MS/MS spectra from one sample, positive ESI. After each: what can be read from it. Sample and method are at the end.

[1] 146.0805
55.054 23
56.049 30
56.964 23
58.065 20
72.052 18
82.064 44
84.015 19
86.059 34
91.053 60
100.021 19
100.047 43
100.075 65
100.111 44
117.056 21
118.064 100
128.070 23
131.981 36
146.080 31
The ion is C6H12NO3+. Elutes at 31 s.

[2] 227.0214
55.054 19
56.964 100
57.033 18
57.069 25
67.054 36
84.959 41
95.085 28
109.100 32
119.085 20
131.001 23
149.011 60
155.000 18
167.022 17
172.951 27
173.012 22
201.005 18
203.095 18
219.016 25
Probably not a sample metabolite as such: calcium adduct ion, CaC8H11O5+. Estimated probability 0.53. Elutes at 29 s.

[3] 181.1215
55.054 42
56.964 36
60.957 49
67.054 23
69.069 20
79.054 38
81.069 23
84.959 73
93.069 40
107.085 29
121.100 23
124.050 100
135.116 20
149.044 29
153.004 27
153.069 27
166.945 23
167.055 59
Best ion formula, uncertain: C11H17O2+. The call may need more than this one scan. Elutes at 25 s.

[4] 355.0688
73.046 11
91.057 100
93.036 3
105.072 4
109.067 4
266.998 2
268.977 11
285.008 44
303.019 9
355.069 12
Likely siloxane background ion. Estimated probability 0.95. Elutes at 31 s.

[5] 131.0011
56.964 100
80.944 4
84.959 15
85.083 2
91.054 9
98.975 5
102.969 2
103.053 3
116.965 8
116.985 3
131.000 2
Probably not a sample metabolite as such: calcium adduct ion, CaC3H7O3+. Estimated probability 0.85. Elutes at 28 s.

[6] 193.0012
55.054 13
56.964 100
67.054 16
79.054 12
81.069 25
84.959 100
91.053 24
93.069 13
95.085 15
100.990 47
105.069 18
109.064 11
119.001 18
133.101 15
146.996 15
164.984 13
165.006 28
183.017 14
Probably not a sample metabolite as such: calcium adduct ion, CaC4H9O6+. Estimated probability 0.77. Elutes at 30 s.

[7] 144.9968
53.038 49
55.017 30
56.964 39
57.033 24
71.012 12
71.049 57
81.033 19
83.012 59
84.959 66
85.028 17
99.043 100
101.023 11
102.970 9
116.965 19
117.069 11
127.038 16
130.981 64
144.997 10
Likely inorganic or metal-containing ion. A better scan would help confirm this. Estimated probability 0.78. Elutes at 30 s.

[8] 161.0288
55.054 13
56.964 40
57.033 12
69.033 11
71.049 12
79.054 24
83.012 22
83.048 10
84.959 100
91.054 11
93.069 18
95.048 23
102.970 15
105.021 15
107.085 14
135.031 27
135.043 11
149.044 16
Unassigned. Elutes at 26 s.

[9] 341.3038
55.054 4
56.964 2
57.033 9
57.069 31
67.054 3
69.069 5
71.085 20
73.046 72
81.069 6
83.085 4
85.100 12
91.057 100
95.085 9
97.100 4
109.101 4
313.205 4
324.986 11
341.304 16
The ion is C21H41O3+. A better scan would help confirm this. Much of the strong signal is not assigned to this ion. Elutes at 25 s.

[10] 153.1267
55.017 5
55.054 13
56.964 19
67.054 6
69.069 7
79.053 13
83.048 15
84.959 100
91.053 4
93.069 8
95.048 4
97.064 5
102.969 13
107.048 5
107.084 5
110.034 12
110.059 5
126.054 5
Ion C10H17O+, likely [M+H]+ of C10H16O; structure open. Much of the strong signal is not assigned to this ion. Elutes at 30 s.

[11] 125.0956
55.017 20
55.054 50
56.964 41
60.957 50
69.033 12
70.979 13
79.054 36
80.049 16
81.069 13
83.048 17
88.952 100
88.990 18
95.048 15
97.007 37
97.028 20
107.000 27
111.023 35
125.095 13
Best ion formula, uncertain: C8H13O+. Much of the strong signal is not assigned to this ion. Elutes at 27 s.

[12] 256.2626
55.054 5 C4H7+
56.964 5
57.069 22 C4H9+
58.072 2
69.069 6 C5H9+
71.049 3 C4H7O+
71.085 7 C5H11+
74.059 7 C3H8NO+
83.085 3 C6H11+
84.959 8
85.101 3 C6H13+
88.075 24 C4H10NO+
102.090 13 C5H12NO+
116.106 5 C6H14NO+
125.070 3
169.932 2
182.095 4
256.263 100 C16H34NO+ (precursor)
Likely Palmitamide, CCCCCCCCCCCCCCCC(N)=O or a close isomer (C16H33NO, [M+H]+). Estimated probability 0.77. Elutes at 29 s.
Possible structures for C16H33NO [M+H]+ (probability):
  45% Palmitamide, CCCCCCCCCCCCCCCC(N)=O
  55% other

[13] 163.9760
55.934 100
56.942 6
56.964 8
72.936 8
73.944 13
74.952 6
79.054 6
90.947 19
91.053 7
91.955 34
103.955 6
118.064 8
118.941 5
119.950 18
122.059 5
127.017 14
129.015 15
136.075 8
Likely inorganic or metal-containing ion. Estimated probability 0.80. Elutes at 28 s.

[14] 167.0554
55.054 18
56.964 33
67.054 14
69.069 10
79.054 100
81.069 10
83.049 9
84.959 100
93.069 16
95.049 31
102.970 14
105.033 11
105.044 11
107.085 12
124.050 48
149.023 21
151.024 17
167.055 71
Best ion formula, uncertain: C6H7N4O2+. The call may need more than this one scan. Elutes at 25 s.

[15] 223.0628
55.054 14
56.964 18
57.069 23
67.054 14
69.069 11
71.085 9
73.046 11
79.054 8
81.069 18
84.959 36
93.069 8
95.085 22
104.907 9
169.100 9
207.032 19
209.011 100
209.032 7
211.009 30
Small ions: 95.085 C7H11+, 93.069 C7H9+, 81.069 C6H9+, 79.054 C6H7+, 71.085 C5H11+, 69.069 C5H9+, 67.054 C5H7+, 57.069 C4H9+, 55.054 C4H7+. Elutes at 25 s.

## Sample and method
MS platform: Orbitrap Fusion Lumos
Run type: blank
Method: C18 HSS T3, positive mode
Study: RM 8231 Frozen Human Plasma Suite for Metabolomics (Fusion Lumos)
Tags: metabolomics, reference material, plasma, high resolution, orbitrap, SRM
